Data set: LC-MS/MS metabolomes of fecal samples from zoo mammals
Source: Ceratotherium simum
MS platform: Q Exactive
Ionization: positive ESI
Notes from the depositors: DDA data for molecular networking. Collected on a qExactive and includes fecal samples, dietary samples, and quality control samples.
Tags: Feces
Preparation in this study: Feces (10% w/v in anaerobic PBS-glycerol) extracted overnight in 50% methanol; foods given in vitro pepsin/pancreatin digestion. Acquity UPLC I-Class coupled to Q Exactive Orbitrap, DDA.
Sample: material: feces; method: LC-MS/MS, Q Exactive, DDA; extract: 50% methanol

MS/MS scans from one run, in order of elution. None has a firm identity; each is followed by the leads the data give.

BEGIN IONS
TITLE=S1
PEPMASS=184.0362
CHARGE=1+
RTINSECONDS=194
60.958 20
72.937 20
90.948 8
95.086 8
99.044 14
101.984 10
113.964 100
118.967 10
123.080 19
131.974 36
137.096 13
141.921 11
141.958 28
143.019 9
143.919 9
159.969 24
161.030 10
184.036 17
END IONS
Reads as inorganic or metal-containing ion. (p = 0.80)

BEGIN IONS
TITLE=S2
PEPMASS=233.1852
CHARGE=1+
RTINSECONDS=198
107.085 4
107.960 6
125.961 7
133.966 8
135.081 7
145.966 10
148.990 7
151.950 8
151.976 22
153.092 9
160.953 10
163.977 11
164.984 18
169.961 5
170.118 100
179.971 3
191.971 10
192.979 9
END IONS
Ion formula probably C11H25N2O3+. Another ion of the same compound would help confirm this. (p = 0.60).
Fragment ions: m/z 170.118 C9H16NO2+ (C2H9NO lost)

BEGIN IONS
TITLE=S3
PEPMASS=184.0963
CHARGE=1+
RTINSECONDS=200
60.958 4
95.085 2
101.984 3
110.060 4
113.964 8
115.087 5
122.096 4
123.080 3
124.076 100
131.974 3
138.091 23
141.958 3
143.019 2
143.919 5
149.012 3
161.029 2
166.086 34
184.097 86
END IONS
Likely formula C9H13NO3 ([M+H]+, ion C9H14NO3+). (p = 0.87).
Fragment ions: m/z 184.097 precursor | m/z 166.086 C9H12NO2+ (H2O lost) | m/z 138.091 C8H12NO+ (CH2O2 lost) | m/z 124.076 C7H10NO+ (C2H4O2 lost) | m/z 110.060 C6H8NO+ (C3H6O2 lost)

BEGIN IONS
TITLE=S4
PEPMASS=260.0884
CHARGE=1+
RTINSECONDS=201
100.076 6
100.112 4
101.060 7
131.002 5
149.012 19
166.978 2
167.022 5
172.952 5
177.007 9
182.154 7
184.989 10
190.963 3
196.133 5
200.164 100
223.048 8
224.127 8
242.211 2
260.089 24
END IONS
By mass alone: 101.060 C5H9O2+, 100.076 C5H10NO+.

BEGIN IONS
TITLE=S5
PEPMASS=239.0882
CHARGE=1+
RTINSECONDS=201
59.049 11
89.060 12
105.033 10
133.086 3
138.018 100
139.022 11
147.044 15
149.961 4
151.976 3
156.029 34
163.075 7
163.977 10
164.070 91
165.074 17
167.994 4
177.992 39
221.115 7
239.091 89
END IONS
By mass alone: 89.060 C4H9O2+, 59.049 C3H7O+.

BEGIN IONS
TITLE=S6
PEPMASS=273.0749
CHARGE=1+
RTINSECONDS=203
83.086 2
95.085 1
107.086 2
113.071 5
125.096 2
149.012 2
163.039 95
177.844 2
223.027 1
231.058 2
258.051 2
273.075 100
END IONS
Tentatively butein, O=C(C=Cc1ccc(O)c(O)c1)c1ccc(O)cc1O or a related isomer (C15H12O5, [M+H]+). (p = 0.51).
Possible structures for C15H12O5 [M+H]+ (probability): butein, O=C(C=Cc1ccc(O)c(O)c1)c1ccc(O)cc1O (0.17) | not listed (0.83)
Fragment ions: m/z 273.075 precursor | m/z 163.039 C9H7O3+

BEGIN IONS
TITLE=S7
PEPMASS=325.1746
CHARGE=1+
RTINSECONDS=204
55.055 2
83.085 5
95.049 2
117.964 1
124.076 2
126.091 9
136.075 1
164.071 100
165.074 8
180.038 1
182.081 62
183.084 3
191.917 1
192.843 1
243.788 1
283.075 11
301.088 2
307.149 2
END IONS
Ion formula probably C16H25N2O5+. Another ion of the same compound would help confirm this. (p = 0.61).
Fragment ions: m/z 182.081 C9H12NO3+ | m/z 164.071 C9H10NO2+ | m/z 126.091 C7H12NO+ | m/z 83.085 C6H11+

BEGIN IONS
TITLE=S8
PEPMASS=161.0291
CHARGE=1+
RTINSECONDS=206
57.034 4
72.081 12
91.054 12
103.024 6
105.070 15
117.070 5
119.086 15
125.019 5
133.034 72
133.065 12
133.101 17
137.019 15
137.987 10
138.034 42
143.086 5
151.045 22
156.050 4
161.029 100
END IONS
Reads as magnesium adduct ion (MgC4H9O5+). (p = 0.55)

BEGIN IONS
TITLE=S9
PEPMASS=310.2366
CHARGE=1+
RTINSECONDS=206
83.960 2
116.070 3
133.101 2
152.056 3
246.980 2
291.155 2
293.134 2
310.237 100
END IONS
Ion formula probably C18H32NO3+. A better scan would help confirm this.

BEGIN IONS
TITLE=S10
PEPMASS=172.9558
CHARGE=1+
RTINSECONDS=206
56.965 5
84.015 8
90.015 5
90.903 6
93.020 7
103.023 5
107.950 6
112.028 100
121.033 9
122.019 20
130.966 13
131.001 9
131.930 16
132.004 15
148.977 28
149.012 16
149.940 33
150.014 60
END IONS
Reads as inorganic or metal-containing ion. A better scan would help confirm this. (p = 0.78)

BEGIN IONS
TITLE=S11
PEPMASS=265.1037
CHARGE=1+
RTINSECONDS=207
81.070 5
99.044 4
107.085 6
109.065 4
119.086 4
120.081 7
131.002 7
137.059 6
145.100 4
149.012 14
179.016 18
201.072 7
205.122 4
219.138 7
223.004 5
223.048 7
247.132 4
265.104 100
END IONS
By mass alone: 120.081 C8H10N+, 119.086 C9H11+, 109.065 C7H9O+, 107.085 C8H11+, 99.044 C5H7O2+, 81.070 C6H9+. Often a marker: 120.081 (phenylalanine immonium); isomers are possible.

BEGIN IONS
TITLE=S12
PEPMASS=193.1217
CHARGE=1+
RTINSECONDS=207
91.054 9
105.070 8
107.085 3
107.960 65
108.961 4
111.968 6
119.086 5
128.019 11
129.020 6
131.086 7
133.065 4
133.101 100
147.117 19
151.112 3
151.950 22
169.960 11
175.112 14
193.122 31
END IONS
[M+H-H2O]+ of C12H18O3; best candidate, uncertain: Jasmonic acid, CCC=CCC1C(=O)CCC1CC(=O)O. (p = 0.59).
Possible structures (probability): Jasmonic acid, CCC=CCC1C(=O)CCC1CC(=O)O as [M+H-H2O]+ (0.59) | 3a,4,5,5a,6,7,8,9b-octahydro-3H-benzo[g][1]benzofuran-2-one, O=C1CC2CCC3CCCC=C3C2O1 as [M+H]+ (0.04) | C=C1CC2CCCC3CC(=O)OC23C1 as [M+H]+ (0.04) | not listed (0.33)
Fragment ions: m/z 193.122 precursor | m/z 175.112 C12H15O+ (H2O lost) | m/z 147.117 C11H15+ (CH2O2 lost) | m/z 133.101 C10H13+ (C2H4O2 lost) | m/z 133.065 C9H9O+ (C3H8O lost) | m/z 131.086 C10H11+ (C2H6O2 lost) | m/z 119.086 C9H11+ (C3H6O2 lost) | m/z 105.070 C8H9+ (C4H8O2 lost) | m/z 91.054 C7H7+

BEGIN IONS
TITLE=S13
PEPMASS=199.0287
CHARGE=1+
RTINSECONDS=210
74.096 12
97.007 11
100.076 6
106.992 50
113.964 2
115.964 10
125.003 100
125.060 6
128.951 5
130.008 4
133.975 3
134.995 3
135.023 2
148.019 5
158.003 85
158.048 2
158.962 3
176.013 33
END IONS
By mass alone: 125.060 C7H9O2+.

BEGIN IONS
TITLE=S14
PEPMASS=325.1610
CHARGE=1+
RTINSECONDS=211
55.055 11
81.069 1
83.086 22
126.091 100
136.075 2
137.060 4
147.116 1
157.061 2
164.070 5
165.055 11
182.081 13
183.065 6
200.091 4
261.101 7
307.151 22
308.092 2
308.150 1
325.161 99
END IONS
Ion formula probably C15H26NaO6+.

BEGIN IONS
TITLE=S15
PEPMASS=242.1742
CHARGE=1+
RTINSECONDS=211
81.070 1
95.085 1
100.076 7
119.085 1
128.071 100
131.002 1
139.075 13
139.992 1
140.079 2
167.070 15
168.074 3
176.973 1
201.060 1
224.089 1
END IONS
Likely formula C13H23NO3 ([M+H]+, ion C13H24NO3+). (p = 0.71).
Fragment ions: m/z 139.075 C8H11O2+ | m/z 128.071 C6H10NO2+ | m/z 100.076 C5H10NO+
